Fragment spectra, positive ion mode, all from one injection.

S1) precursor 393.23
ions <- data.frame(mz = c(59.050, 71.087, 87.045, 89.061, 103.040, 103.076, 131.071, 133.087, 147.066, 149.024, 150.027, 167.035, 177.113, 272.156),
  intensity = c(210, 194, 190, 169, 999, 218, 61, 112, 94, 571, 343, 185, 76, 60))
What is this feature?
Small ions: 147.066 C6H11O4+, 133.087 C6H13O3+, 131.071 C6H11O3+, 103.076 C5H11O2+, 103.040 C4H7O3+, 89.061 C4H9O2+, 87.045 C4H7O2+. Possible markers: 89.061 (polyethylene glycol unit). Eluted at 7.5 min.

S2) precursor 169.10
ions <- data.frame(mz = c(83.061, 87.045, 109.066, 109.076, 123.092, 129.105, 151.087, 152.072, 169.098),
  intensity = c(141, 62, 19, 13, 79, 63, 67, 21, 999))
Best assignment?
Small ions: 109.066 C7H9O+, 87.045 C4H7O2+, 83.061 C4H7N2+. Eluted at 7.5 min.

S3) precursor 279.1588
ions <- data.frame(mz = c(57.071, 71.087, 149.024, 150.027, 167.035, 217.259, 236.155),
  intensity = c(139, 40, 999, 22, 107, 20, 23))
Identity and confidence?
Unknown. Eluted at 8.0 min.

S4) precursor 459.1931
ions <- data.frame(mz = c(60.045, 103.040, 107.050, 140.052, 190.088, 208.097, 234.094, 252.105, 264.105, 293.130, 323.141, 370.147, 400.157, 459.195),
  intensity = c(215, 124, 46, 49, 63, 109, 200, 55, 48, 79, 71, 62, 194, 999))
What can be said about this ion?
Small ions: 107.050 C7H7O+, 103.040 C4H7O3+. Eluted at 8.1 min.

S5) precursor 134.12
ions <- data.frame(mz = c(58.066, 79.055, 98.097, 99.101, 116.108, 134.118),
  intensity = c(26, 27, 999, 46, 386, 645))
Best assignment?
Small ions: 116.108 C6H14NO+. Eluted at 8.2 min.

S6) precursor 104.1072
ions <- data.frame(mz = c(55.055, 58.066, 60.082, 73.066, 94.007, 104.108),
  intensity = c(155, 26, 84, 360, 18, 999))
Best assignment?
Small ions: 73.066 C4H9O+. Eluted at 8.2 min.

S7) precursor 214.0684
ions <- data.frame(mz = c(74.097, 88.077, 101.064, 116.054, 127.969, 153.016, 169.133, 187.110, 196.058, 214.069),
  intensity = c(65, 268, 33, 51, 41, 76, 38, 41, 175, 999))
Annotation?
Small ions: 88.077 C4H10NO+. Eluted at 9.8 min.

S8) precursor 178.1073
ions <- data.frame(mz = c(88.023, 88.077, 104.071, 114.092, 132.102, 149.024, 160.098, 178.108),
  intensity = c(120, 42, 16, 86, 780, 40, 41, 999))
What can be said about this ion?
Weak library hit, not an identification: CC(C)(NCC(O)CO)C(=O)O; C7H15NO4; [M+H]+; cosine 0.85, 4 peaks. Small ions: 160.098 C7H14NO3+, 132.102 C6H14NO2+, 114.092 C6H12NO+. Eluted at 9.9 min.

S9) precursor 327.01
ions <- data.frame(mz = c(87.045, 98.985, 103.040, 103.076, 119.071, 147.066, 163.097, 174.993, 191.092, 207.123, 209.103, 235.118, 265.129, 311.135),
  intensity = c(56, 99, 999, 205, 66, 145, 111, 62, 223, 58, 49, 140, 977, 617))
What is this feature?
Small ions: 147.066 C6H11O4+, 119.071 C5H11O3+, 103.076 C5H11O2+, 103.040 C4H7O3+, 87.045 C4H7O2+. Eluted at 10.1 min.

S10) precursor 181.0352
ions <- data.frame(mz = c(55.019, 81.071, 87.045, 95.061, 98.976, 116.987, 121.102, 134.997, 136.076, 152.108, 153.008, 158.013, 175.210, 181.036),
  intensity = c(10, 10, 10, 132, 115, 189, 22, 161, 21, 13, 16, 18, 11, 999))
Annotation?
Unassigned. Eluted at 10.3 min.

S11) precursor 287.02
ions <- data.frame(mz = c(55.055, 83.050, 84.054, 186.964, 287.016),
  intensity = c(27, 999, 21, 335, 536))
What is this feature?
Small ions: 83.050 C5H7O+. Eluted at 10.3 min.

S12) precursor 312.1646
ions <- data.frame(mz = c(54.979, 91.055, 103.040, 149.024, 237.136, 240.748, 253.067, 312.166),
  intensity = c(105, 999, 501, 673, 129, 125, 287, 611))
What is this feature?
Small ions: 103.040 C4H7O3+, 91.055 C7H7+. Possible markers: 91.055 (benzyl or tropylium). Eluted at 10.6 min.

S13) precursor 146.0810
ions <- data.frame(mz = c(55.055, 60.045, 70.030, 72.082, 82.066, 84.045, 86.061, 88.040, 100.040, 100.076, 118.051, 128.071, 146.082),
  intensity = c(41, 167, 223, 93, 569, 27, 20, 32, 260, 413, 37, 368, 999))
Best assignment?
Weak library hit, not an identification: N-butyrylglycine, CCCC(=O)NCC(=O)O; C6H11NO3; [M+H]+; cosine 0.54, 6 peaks. Small ions: 128.071 C6H10NO2+, 118.051 C4H8NO3+, 100.076 C5H10NO+, 100.040 C4H6NO2+, 82.066 C5H8N+. Eluted at 10.8 min.

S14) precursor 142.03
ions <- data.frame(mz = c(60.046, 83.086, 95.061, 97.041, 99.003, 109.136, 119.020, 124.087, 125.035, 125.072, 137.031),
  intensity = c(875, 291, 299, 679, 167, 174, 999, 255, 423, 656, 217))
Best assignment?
Small ions: 95.061 C5H7N2+. Eluted at 11.7 min.

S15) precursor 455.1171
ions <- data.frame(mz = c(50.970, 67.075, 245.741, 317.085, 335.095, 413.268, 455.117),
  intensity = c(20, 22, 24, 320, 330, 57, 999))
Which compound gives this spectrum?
Unassigned. Eluted at 11.8 min.

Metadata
Organism: Pseudomonas_sp
MS platform: Q Exactive
Preparation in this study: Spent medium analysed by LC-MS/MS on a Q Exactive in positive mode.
Run details: material: spent medium; treatment: bacterial isolate incubation in plant exudates; strain: URHB0015; method: Q Exactive, positive mode, LC-MS/MS
Study: Avena isolates exudates uptake
